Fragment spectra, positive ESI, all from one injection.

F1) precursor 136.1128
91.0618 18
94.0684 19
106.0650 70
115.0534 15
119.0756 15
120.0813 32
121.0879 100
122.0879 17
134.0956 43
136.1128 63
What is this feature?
Ion formula C9H14N+; adduct and structure open. This scan alone may not settle the call. Retention time: 9.0 min.

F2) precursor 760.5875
125.0004 7 C2H6O4P+
147.1093 6
184.0748 100 C5H15NO4P+
185.0763 14
192.1338 9
237.1552 6
588.7652 7
650.6755 7
698.4741 7
760.5860 14 C42H83NO8P+ precursor
What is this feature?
Likely the lipid PC 34:1 (C42H82NO8P, [M+H]+). Retention time: 8.7 min.

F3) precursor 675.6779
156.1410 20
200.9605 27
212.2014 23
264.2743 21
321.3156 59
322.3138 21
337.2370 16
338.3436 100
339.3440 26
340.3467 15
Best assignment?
Ion formula probably C44H87N2O2+. This scan alone may not settle the call. Retention time: 9.1 min.

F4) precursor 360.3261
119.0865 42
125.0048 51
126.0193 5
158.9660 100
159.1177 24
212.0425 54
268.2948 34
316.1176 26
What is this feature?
Ion formula C22H43NNaO+; adduct and structure open. Another ion of the same compound would help confirm this. Some main peaks are unassigned, so the spectrum may be mixed. Retention time: 9.2 min.

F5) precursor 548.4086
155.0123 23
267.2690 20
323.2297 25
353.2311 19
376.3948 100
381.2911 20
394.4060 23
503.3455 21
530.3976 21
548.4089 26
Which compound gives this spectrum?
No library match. Ranked ion formulas (unconfirmed): C31H54N3O5+ (58% of fragment height). Precursor loses H2O to 530.3976. Retention time: 8.4 min.

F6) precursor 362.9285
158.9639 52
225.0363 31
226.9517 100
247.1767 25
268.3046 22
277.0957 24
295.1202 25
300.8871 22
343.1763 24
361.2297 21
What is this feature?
Reads as inorganic or metal-containing ion. This scan alone may not settle the call. Retention time: 9.2 min.

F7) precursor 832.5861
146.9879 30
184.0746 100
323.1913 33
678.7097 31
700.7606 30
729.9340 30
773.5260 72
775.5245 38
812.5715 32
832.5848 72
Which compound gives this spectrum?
Ion formula probably C46H84NNaO8P+. Another ion of the same compound would help confirm this. Retention time: 8.5 min.

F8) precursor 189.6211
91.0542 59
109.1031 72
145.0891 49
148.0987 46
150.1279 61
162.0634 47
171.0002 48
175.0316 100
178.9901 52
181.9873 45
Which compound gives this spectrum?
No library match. No formula scored well. Retention time: 7.8 min.

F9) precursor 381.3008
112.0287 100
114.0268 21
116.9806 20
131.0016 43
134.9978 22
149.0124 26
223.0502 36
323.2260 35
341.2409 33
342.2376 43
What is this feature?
Ion formula C21H42NaO4+; adduct and structure open. Another ion of the same compound would help confirm this. Some main peaks are unassigned, so the spectrum may be mixed. Retention time: 8.3 min.

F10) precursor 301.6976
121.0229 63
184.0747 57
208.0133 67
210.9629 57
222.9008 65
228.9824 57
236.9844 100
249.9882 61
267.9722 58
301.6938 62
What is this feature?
Reads as inorganic or metal-containing ion. Retention time: 8.0 min.

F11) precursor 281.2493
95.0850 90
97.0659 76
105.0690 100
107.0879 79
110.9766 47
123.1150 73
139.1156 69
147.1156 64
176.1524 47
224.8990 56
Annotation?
Ion formula C18H33O2+; adduct and structure open. Some main peaks are unassigned, so the spectrum may be mixed. Retention time: 7.9 min.

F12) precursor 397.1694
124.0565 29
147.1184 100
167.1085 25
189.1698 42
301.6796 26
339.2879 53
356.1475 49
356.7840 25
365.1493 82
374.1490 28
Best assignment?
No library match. No formula scored well. Retention time: 8.0 min.

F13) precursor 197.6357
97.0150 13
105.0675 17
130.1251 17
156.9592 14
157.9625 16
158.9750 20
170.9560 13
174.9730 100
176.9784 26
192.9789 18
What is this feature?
Reads as inorganic or metal-containing ion. Retention time: 8.1 min.

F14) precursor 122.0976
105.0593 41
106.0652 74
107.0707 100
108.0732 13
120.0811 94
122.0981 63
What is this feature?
Likely formula C8H11N ([M+H]+, ion C8H12N+). Retention time: 8.5 min.

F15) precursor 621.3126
215.1446 32 C15H19O+
223.0527 49 C11H12O3P+
271.2047 52
279.1153 64 C15H20O3P+
335.1768 24 C12H33O6P2+
453.1251 47 C21H27O7P2+
454.1269 17
509.1898 100 C25H35O7P2+
510.1889 47
511.1885 18
What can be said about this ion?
[M+H]+ of C33H50O7P2; a weak lead is CC(C)(C)c1ccc(OP2OCC3(CO2)COP(=O)(Oc2ccc(C(C)(C)C)cc2C(C)(C)C)OC3)c(C(C)(C)C)c1 or something close to it. Retention time: 9.1 min.
Possible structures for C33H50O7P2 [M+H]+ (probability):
  CC(C)(C)c1ccc(OP2OCC3(CO2)COP(=O)(Oc2ccc(C(C)(C)C)cc2C(C)(C)C)OC3)c(C(C)(C)C)c1: 0.13
  something else: 0.87

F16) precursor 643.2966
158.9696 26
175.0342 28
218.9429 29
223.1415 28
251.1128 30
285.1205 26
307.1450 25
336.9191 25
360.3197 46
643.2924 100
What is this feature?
Ion formula probably C33H50NaO7P2+. Another ion of the same compound would help confirm this. Retention time: 9.1 min.

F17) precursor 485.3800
140.1064 18
172.0805 20 C8H14NOS+
268.3017 26 C18H38N+
269.3061 14
326.2905 100 C20H40NS+
327.2905 14 C20H39O3+
328.2904 9
382.3739 10
439.3755 10 C26H51N2OS+ loss of CH2O2
485.3777 18 C27H53N2O3S+ precursor
Best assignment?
Likely formula C27H52N2O3S ([M+H]+, ion C27H53N2O3S+). Class: Carboxylic acids and derivatives. Retention time: 9.2 min.

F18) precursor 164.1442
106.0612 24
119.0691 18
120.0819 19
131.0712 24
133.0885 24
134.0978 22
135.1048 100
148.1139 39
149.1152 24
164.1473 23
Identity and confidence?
Ion formula C11H18N+; adduct and structure open. This scan alone may not settle the call. Retention time: 8.8 min.

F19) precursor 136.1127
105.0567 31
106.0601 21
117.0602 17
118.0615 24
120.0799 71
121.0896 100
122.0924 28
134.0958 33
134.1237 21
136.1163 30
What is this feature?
Ion formula C9H14N+; adduct and structure open. This scan alone may not settle the call. Retention time: 8.5 min.

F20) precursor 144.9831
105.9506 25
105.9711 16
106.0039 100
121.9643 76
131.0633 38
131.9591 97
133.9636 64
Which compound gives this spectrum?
Reads as inorganic or metal-containing ion. Retention time: 8.4 min.

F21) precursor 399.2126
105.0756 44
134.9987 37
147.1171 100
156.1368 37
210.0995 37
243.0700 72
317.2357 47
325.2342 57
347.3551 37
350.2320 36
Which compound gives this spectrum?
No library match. No formula scored well. Retention time: 8.0 min.

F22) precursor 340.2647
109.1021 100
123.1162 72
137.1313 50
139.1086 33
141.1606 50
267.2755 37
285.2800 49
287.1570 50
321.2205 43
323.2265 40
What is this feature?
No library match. No formula scored well. Retention time: 8.4 min.

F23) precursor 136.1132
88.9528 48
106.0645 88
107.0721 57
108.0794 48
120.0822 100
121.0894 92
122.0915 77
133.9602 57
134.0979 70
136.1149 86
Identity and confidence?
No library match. No formula scored well. Retention time: 7.9 min.

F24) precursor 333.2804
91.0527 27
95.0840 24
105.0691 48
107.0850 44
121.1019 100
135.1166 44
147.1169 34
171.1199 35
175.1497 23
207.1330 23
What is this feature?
Ion formula C22H37O2+; adduct and structure open. Some main peaks are unassigned, so the spectrum may be mixed. Retention time: 8.3 min.

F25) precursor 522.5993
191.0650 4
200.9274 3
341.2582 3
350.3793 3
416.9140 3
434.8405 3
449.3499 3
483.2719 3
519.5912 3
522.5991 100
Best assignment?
Ion formula probably C36H76N+. This scan alone may not settle the call. Retention time: 8.6 min.

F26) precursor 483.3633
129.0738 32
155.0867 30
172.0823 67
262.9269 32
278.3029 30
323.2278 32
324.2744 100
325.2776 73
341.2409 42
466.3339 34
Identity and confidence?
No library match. No formula scored well. Precursor loses NH3 to 466.3339. Retention time: 8.6 min.

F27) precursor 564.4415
104.1077 100 C5H14NO+
105.1113 17
124.9996 31 C2H6O4P+
184.0716 43
184.1009 9
463.4032 9
503.3345 15
508.3208 9
527.3411 8
564.4406 63 C30H63NO6P+ precursor
What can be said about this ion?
Likely the lipid LPC O-22:1 (C30H62NO6P, [M+H]+). Retention time: 8.0 min.

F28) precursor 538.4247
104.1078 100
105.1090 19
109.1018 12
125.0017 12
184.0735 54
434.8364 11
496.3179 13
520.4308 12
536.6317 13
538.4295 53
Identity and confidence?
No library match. No formula scored well. Retention time: 7.9 min.

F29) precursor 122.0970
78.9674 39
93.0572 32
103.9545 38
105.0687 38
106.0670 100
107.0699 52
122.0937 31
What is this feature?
Ion formula C8H12N+; adduct and structure open. This scan alone may not settle the call. Some main peaks are unassigned, so the spectrum may be mixed. Retention time: 9.1 min.

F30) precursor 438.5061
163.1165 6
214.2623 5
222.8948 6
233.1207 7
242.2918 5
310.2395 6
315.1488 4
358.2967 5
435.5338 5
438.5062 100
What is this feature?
Ion formula probably C30H64N+. This scan alone may not settle the call. Retention time: 9.2 min.

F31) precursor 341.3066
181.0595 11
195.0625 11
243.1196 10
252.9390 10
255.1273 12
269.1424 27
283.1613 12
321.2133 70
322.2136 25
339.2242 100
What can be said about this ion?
Ion formula probably C21H41O3+. This scan alone may not settle the call. Some main peaks are unassigned, so the spectrum may be mixed. Retention time: 8.3 min.

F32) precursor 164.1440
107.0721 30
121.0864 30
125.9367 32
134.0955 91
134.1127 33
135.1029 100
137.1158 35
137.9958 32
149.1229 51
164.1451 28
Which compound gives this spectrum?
Likely formula C11H17N ([M+H]+, ion C11H18N+). Some main peaks are unassigned, so the spectrum may be mixed. Retention time: 8.1 min.

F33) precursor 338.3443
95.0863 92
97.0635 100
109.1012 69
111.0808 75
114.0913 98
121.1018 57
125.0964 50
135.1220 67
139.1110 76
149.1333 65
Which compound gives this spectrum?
Ion formula C22H44NO+; adduct and structure open. Retention time: 9.2 min.

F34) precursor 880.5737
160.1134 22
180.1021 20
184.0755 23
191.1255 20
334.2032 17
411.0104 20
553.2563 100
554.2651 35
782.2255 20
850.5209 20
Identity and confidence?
Ion formula probably C48H83NO11P+. This scan alone may not settle the call. Retention time: 8.0 min.

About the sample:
Species: Homo sapiens
Instrument: maXis
Preparation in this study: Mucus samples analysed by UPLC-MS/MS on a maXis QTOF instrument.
Material: sinus mucus
Title: CF sinusitis samples
Keywords: cystic fibrosis, sinusitis, sputum
